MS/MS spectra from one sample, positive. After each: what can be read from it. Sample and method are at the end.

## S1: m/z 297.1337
strong (>30%): 133.0649 [C9H9O+] 232.9282
medium (5-30%): 84.9599 176.9388 204.9331 250.9388
weak (<5%): 158.9279 186.9233 214.9182 222.9440
Identity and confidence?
Ion C15H21O6+, likely [M+H]+ of C15H20O6; structure open. RT = 4.2 min

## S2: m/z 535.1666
strong (>30%): 389.1291 [C26H17N2O2+] 535.1657 [C35H23N2O4+ (precursor)]
medium (5-30%): 361.1367 385.1354 [C27H17N2O+] 390.1124 [C26H16NO3+] 401.1295 [C27H17N2O2+] 413.1312 479.1769 [C33H23N2O2+ (C2O2 lost)] 507.1709 [C34H23N2O3+ (CO lost)]
weak (<5%): 274.0873 [C18H12NO2+]
Best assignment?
Ion C35H23N2O4+, likely [M+H]+ of C35H22N2O4; structure open. This scan alone may not settle the call. RT = 4.7 min.
Ranked candidates for C35H22N2O4 [M+H]+: O=C1C(=Cc2ccc(O)cc2)c2[nH]c3ccccc3c2C1=C1C(=O)C(c2ccc(O)cc2)c2[nH]c3ccccc3c21 (in silico) 10%; not listed 90%

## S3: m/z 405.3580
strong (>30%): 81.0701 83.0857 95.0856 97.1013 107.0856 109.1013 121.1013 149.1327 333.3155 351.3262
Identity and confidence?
Precursor loses 3 H2O to 351.3262. Ranked ion formulas (unconfirmed): C23H49O5+ 0.84. If right, neutral C23H48O5, [M+H]+. Assuming C23H49O5+: assigned ions: 351.3262 C23H43O2+, 333.3155 C23H41O+, 149.1327 C11H17+, 121.1013 C9H13+, 109.1013 C8H13+, 107.0856 C8H11+, 97.1013 C7H13+, 95.0856 C7H11+, 83.0857 C6H11+, 81.0701 C6H9+. RT = 4.2 min

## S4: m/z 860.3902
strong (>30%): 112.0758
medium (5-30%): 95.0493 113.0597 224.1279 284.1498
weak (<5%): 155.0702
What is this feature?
Fragments with one fitting formula: 113.0597 C6H9O2+, 112.0758 C6H10NO+, 95.0493 C6H7O+. RT = 4.5 min

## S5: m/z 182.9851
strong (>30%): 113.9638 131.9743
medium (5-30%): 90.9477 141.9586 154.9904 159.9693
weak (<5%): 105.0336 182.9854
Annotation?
Likely inorganic or metal-containing ion. RT = 4.5 min

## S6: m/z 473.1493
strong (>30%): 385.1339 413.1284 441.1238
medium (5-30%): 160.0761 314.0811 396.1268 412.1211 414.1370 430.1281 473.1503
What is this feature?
Precursor loses CH4O to 441.1238, C2H4O2 to 413.1284. Ranked ion formulas (unconfirmed): C22H25N4O6S+ 0.34. RT = 4.5 min

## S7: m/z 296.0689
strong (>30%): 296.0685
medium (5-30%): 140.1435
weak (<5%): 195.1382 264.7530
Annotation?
Ion formula C18H11NNaO2+; adduct and structure open. Another ion of the same compound would help confirm this. RT = 4.2 min

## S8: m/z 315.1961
strong (>30%): 137.0963 [C9H13O+] 149.0600 [C9H9O2+] 159.0807 [C11H11O+] 297.1852 [C20H25O2+ (H2O lost)]
medium (5-30%): 95.0857 [C7H11+] 109.1011 [C8H13+] 121.1013 [C9H13+] 147.1169 [C11H15+] 241.1226 [C16H17O2+ (C4H10O lost)] 315.1944 [C20H27O3+ (precursor)]
What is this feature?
[M+H]+ of C20H26O3; best candidate, uncertain: 4-Oxoretinoic acid, CC(C=CC1=C(C)C(=O)CCC1(C)C)=CC=CC(C)=CC(=O)O. Likely class: Prenol lipids. RT = 4.7 min.
Ranked candidates for C20H26O3 [M+H]+: 4-Oxoretinoic acid, CC(C=CC1=C(C)C(=O)CCC1(C)C)=CC=CC(C)=CC(=O)O 55%; DACP analog of retinoic acid, CC(=O)C1=C(C=CC(C)=CC=CC(C)=CC(=O)O)C(C)(C)CC1 3%; not listed 42%

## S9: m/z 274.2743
strong (>30%): 274.2743 [C16H36NO2+ (precursor)]
medium (5-30%): 88.0759 [C4H10NO+] 106.0863 [C4H12NO2+] 246.0919 256.2638 [C16H34NO+ (H2O lost)]
weak (<5%): 102.0915 [C5H12NO+] 105.0335 217.0894 218.0965 256.0758
Identity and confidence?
Ion C16H36NO2+, likely [M+H]+ of C16H35NO2; structure open. RT = 4.3 min.
Ranked candidates: Lauryldiethanolamine, CCCCCCCCCCCCN(CCO)CCO as [M+H]+ 43%; Palmitic acid, CCCCCCCCCCCCCCCC(=O)O as [M+NH4]+ 13%; not listed 44%

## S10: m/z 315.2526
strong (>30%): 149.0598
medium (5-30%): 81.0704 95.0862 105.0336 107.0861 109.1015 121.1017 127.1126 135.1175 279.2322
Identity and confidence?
Ion formula C18H35O4+; adduct and structure open. RT = 4.1 min

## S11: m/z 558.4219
strong (>30%): 117.0911 [C6H13O2+] 175.1332 [C9H19O3+]
medium (5-30%): 115.0757 [C6H11O2+] 233.1740 [C12H25O4+]
weak (<5%): 91.9051 99.0805 101.0962 251.1860 291.2168 [C15H31O5+] 541.4012
Annotation?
[M+NH4]+ of C27H56O10; best candidate, uncertain: PPG (9), CC(O)COC(C)COC(C)COC(C)COC(C)COC(C)COC(C)COC(C)COC(C)CO. RT = 3.9 min.
Ranked candidates for C27H56O10 [M+NH4]+: PPG (9), CC(O)COC(C)COC(C)COC(C)COC(C)COC(C)COC(C)COC(C)COC(C)CO 67%; not listed 33%

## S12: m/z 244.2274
strong (>30%): 95.0857 [C7H11+] 227.2007 [C14H27O2+ (NH3 lost)] 244.2276 [C14H30NO2+ (precursor)]
medium (5-30%): 81.0703 [C6H9+] 83.0858 [C6H11+] 85.1013 [C6H13+] 109.1013 [C8H13+] 123.1169 [C9H15+] 183.1747 [C12H23O+ (C2H7NO lost)] 226.2165 [C14H28NO+ (H2O lost)]
What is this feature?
[M+H]+ of C14H29NO2; a weak lead is N-lauroylethanolamine, CCCCCCCCCCCC(=O)NCCO or something close to it. Likely class: Organonitrogen compounds. RT = 4.5 min.
Ranked candidates for C14H29NO2 [M+H]+: N-lauroylethanolamine, CCCCCCCCCCCC(=O)NCCO 51%; N-(3-hydroxypropyl)undecanamide, CCCCCCCCCCC(=O)NCCCO 11%; 2-aminoethyl dodecanoate, CCCCCCCCCCCC(=O)OCCN 5%; not listed 33%

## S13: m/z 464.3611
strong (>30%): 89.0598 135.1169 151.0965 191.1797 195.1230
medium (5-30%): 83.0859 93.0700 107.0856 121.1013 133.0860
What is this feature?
Fragments with one fitting formula: 151.0965 C6H15O4+, 135.1169 C10H15+, 133.0860 C6H13O3+, 121.1013 C9H13+, 107.0856 C8H11+, 93.0700 C7H9+, 89.0598 C4H9O2+, 83.0859 C6H11+. Possible markers: 133.0860 (polyethylene glycol unit), 89.0598 (polyethylene glycol unit). RT = 4.5 min

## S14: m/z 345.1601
strong (>30%): 345.1602 [C22H21N2O2+ (precursor)]
medium (5-30%): 289.0970 [C18H13N2O2+ (C4H8 lost)]
weak (<5%): 84.9032 121.0642 [C8H9O+] 285.1227 288.1251 317.1301 317.1628 336.9524
Which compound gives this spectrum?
Ion C22H21N2O2+, likely [M+H]+ of C22H20N2O2; structure open. RT = 3.7 min.
Ranked candidates for C22H20N2O2 [M+H]+: Cn1c(=O)cc2c3c(c(N4CCCCC4)ccc31)C(=O)c1ccccc1-2 20%; not listed 80%

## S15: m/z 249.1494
strong (>30%): 137.0598 [C8H9O2+]
medium (5-30%): 79.0548 [C6H7+] 81.0703 [C6H9+] 84.9601 107.0857 [C8H11+] 109.0651 [C7H9O+] 111.0443 [C6H7O2+] 161.0967 [C11H13O+ (C4H8O2 lost)] 203.1444 249.1528
What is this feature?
Ion C15H21O3+, likely [M+H]+ of C15H20O3; structure open. RT = 4.2 min

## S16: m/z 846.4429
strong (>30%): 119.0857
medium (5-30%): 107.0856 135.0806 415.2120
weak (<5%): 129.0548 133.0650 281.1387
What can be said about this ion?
Fragments with one fitting formula: 135.0806 C9H11O+, 119.0857 C9H11+, 107.0856 C8H11+. RT = 4.5 min

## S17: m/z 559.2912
strong (>30%): 120.0809 [C8H10N+] 174.1280 [C12H16N+] 198.1280 [C14H16N+] 531.2972 [C31H39N4O4+ (CO lost)]
medium (5-30%): 155.0856 [C12H11+] 221.0965 [C16H13O+] 278.1181 [C18H16NO2+] 384.2281 [C22H30N3O3+] 412.2239 [C23H30N3O4+] 559.2906 [C32H39N4O5+ (precursor)]
Annotation?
Ion formula probably C32H39N4O5+. Another ion of the same compound would help confirm this. RT = 4.6 min

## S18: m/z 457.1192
strong (>30%): 373.1343 [C26H17N2O+ (C3O3 lost)] 401.1289 [C27H17N2O2+ (C2O2 lost)] 429.1240 [C28H17N2O3+ (CO lost)] 457.1189 [C29H17N2O4+ (precursor)]
medium (5-30%): 144.0447 [C9H6NO+] 314.0819 [C20H12NO3+] 372.1267 [C26H16N2O+•] 383.1187 [C27H15N2O+ (C2H2O3 lost)] 411.1135 [C28H15N2O2+ (CH2O2 lost)] 412.1209
Best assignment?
Ion C29H17N2O4+, likely [M+H]+ of C29H16N2O4; structure open. RT = 4.6 min

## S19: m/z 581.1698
strong (>30%): 174.0549 [C10H8NO2+] 352.1333 379.1208 380.1275 563.1641 581.1728 [C28H29N4O8S+ (precursor)]
medium (5-30%): 274.0859 507.1720 535.1638 [C27H27N4O6S+ (CH2O2 lost)] 537.1849
What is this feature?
Ion formula probably C28H29N4O8S+. RT = 4.0 min.
Ranked candidates for C28H28N4O8S [M+H]+: CCOC(=O)COc1cccc(-c2nc(NS(=O)(=O)c3ccc(C)cn3)c(Oc3ccccc3OC)c(OC)n2)c1 18%; not listed 82%

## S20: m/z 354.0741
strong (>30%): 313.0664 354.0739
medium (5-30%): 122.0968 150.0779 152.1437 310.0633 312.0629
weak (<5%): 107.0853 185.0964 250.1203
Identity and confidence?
Ion formula probably C20H13NNaO4+. Another ion of the same compound would help confirm this. RT = 4.2 min

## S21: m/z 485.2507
strong (>30%): 485.2516 [C26H38NaO7+ (precursor)]
medium (5-30%): 101.0599 [C5H9O2+] 187.0580 [C6H12NaO5+] 203.0519 [C6H12NaO6+] 305.1892 339.1952 [C22H27O3+] 379.1723 [C18H28NaO7+] 415.1445
weak (<5%): 105.0710 [C8H9+]
What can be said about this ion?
Ion C26H38NaO7+, likely [M+Na]+ of C26H38O7; structure open. This scan alone may not settle the call. RT = 4.0 min

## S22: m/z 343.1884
strong (>30%): 83.0858 [C6H11+] 98.9842 [H4O4P+] 101.0963 [C6H13O+] 143.0105 [C2H8O5P+] 163.0754 [C10H11O2+] 243.0996 [C8H20O6P+]
medium (5-30%): 105.0339 [C7H5O+] 124.9999 [C2H6O4P+] 199.0730 [C6H16O5P+] 343.1884 [C14H32O7P+ (precursor)]
Annotation?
[M+H]+ of C14H31O7P; best candidate, uncertain: bis(2-butoxyethyl) 2-hydroxyethyl phosphate, CCCCOCCOP(=O)(OCCO)OCCOCCCC. Likely class: Organic phosphoric acids and derivatives. RT = 3.9 min.
Ranked candidates for C14H31O7P [M+H]+: bis(2-butoxyethyl) 2-hydroxyethyl phosphate, CCCCOCCOP(=O)(OCCO)OCCOCCCC 63%; CCCCOCCOCCOP(=O)(O)OCCOCCCC (in silico) 5%; not listed 32%

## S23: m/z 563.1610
strong (>30%): 507.1708 [C34H23N2O3+ (C2O2 lost)] 535.1659 [C35H23N2O4+ (CO lost)] 563.1609 [C36H23N2O5+ (precursor)]
medium (5-30%): 385.1346 [C27H17N2O+] 417.1237 [C27H17N2O3+] 479.1768 [C33H23N2O2+ (C3O3 lost)] 491.1768 [C34H23N2O2+ (C2O3 lost)] 517.1545 [C35H21N2O3+ (CH2O2 lost)] 519.1705 [C35H23N2O3+ (CO2 lost)] 545.1503 [C36H21N2O4+ (H2O lost)]
Identity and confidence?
Ion formula probably C36H23N2O5+. RT = 4.6 min

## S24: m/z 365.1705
strong (>30%): 365.1710 [C14H31NaO7P+ (precursor)]
medium (5-30%): 140.1434 146.9819 [C2H5NaO4P+] 224.9395 247.0715 [C8H17NaO5P+] 265.0811 [C8H19NaO6P+]
weak (<5%): 139.8186 141.0883 [C6H14NaO2+] 159.0915 282.9065
What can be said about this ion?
[M+Na]+ of C14H31O7P; best candidate, uncertain: bis(2-butoxyethyl) 2-hydroxyethyl phosphate, CCCCOCCOP(=O)(OCCO)OCCOCCCC. Likely class: Organic phosphoric acids and derivatives. This scan alone may not settle the call. RT = 3.9 min.
Ranked candidates for C14H31O7P [M+Na]+: bis(2-butoxyethyl) 2-hydroxyethyl phosphate, CCCCOCCOP(=O)(OCCO)OCCOCCCC 67%; not listed 33%

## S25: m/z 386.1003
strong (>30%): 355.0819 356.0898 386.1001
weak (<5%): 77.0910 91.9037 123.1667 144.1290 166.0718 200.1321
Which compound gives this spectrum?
Precursor loses CH2O to 356.0898. Ranked ion formulas (unconfirmed): C16H21NO8P+ 0.81. Assuming C16H21NO8P+: assigned ions: 356.0898 C15H19NO7P+, 166.0718 C5H12NO5+. RT = 4.1 min

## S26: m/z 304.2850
strong (>30%): 122.0814 [C4H12NO3+] 304.2848 [C17H38NO3+ (precursor)]
medium (5-30%): 85.1012 [C6H13+] 118.0865 [C5H12NO2+] 263.1226
weak (<5%): 86.0604 [C4H8NO+] 90.9766 156.0353 276.0840 286.0781
Identity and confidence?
[M+H]+ of C17H37NO3; a weak lead is N,N-bis(2-hydroxyethyl)tridecan-1-amine oxide, CCCCCCCCCCCCC[N+]([O-])(CCO)CCO or something close to it. RT = 4.3 min.
Ranked candidates for C17H37NO3 [M+H]+: N,N-bis(2-hydroxyethyl)tridecan-1-amine oxide, CCCCCCCCCCCCC[N+]([O-])(CCO)CCO 66%; not listed 34%

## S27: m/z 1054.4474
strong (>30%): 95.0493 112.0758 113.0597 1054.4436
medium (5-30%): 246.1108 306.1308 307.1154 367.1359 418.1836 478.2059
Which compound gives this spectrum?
Fragments with one fitting formula: 113.0597 C6H9O2+, 112.0758 C6H10NO+, 95.0493 C6H7O+. RT = 4.7 min

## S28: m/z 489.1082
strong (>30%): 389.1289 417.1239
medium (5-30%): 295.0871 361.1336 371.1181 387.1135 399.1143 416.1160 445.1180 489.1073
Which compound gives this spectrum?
Ranked ion formulas (unconfirmed): C29H17N2O6+ 0.54. If right, neutral C29H16N2O6, [M+H]+. Assuming C29H17N2O6+: main product ions: 445.1180 C28H17N2O4+, 417.1239 C27H17N2O3+, 399.1143 C27H15N2O2+, 389.1289 C26H17N2O2+, 387.1135 C26H15N2O2+, 371.1181 C26H15N2O+, 295.0871 C20H11N2O+. RT = 4.1 min

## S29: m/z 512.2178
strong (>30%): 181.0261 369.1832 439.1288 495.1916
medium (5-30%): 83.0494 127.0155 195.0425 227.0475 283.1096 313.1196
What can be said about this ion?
Precursor loses NH3 to 495.1916. Ranked ion formulas (unconfirmed): C21H40NO9P2+ 0.82. Assuming C21H40NO9P2+: fragment formulas: 495.1916 C21H37O9P2+, 439.1288 C17H29O9P2+, 369.1832 C19H30O5P+, 313.1196 C15H22O5P+, 283.1096 C14H20O4P+, 227.0475 C10H12O4P+, 195.0425 C6H12O5P+, 181.0261 C5H10O5P+, 127.0155 C2H8O4P+, 83.0494 C5H7O+. RT = 4.5 min

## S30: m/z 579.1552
strong (>30%): 389.1290 [C26H17N2O2+] 507.1706 [C34H23N2O3+ (C2O3 lost)] 579.1555 [C36H23N2O6+ (precursor)]
medium (5-30%): 121.0285 [C7H5O2+] 274.0865 [C18H12NO2+] 361.1338 [C25H17N2O+] 385.1341 [C27H17N2O+] 390.1132 [C26H16NO3+] 401.1287 [C27H17N2O2+] 535.1653 [C35H23N2O4+ (CO2 lost)]
Which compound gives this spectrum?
Ion formula probably C36H23N2O6+. RT = 4.5 min

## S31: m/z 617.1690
strong (>30%): 617.1695 [C37H26N2NaO6+ (precursor)]
medium (5-30%): 557.1486 [C35H22N2NaO4+ (C2H4O2 lost)] 585.1450 [C36H22N2NaO5+ (CH4O lost)]
weak (<5%): 76.9462 491.1791 599.4260
What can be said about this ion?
Ion C37H26N2NaO6+, likely [M+Na]+ of C37H26N2O6; structure open. Another ion of the same compound would help confirm this. RT = 4.6 min

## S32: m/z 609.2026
strong (>30%): 137.0598 [C8H9O2+] 413.1284 [C28H17N2O2+] 441.1236 [C29H17N2O3+] 473.1494 [C30H21N2O4+]
medium (5-30%): 160.0757 [C10H10NO+] 385.1338 [C27H17N2O+] 490.1679 [C34H22N2O2+•] 506.1624 545.1494 [C36H21N2O4+ (C2H8O2 lost)] 549.1813 [C36H25N2O4+ (C2H4O2 lost)]
Identity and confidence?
[M+H]+ of C38H28N2O6; a weak lead is COC(c1ccc(O)cc1)C1(OC)C(=O)C(=C2C(=O)C(=Cc3ccc(O)cc3)c3[nH]c4ccccc4c32)c2c1[nH]c1ccccc21 or something close to it. RT = 4.5 min.
Ranked candidates for C38H28N2O6 [M+H]+: COC(c1ccc(O)cc1)C1(OC)C(=O)C(=C2C(=O)C(=Cc3ccc(O)cc3)c3[nH]c4ccccc4c32)c2c1[nH]c1ccccc21 41%; not listed 59%

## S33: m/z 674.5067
strong (>30%): 117.0911 [C6H13O2+] 175.1333 [C9H19O3+]
medium (5-30%): 89.0599 [C4H9O2+] 99.0805 [C6H11O+] 115.0755 [C6H11O2+] 137.0597 [C8H9O2+] 233.1747 [C12H25O4+] 414.1356 442.1313 521.1177
Annotation?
[M+NH4]+ of C33H68O12; best candidate, uncertain: PPG (11), CC(O)COC(C)COC(C)COC(C)COC(C)COC(C)COC(C)COC(C)COC(C)COC(C)COC(C)CO. Likely class: Organooxygen compounds. RT = 4.3 min.
Ranked candidates for C33H68O12 [M+NH4]+: PPG (11), CC(O)COC(C)COC(C)COC(C)COC(C)COC(C)COC(C)COC(C)COC(C)COC(C)COC(C)CO 67%; not listed 33%

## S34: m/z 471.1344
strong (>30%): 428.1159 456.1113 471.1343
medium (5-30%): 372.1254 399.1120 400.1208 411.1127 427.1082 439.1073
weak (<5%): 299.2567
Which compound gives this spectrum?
Precursor loses CH4O to 439.1073, C2H4O2 to 411.1127. Ranked ion formulas (unconfirmed): C30H19N2O4+ 0.69. If right, neutral C30H18N2O4, [M+H]+. Assuming C30H19N2O4+: peaks explained: 439.1073 C29H15N2O3+, 427.1082 C28H15N2O3+, 411.1127 C28H15N2O2+, 399.1120 C27H15N2O2+. RT = 4.5 min

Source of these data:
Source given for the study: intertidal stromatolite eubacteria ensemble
MS platform: Q Exactive
Preparation in this study: Stromatolite extracts and Combiflash C18 fractions analysed by LC-MS/MS on a Q Exactive.
Setting: intertidal pool
Project: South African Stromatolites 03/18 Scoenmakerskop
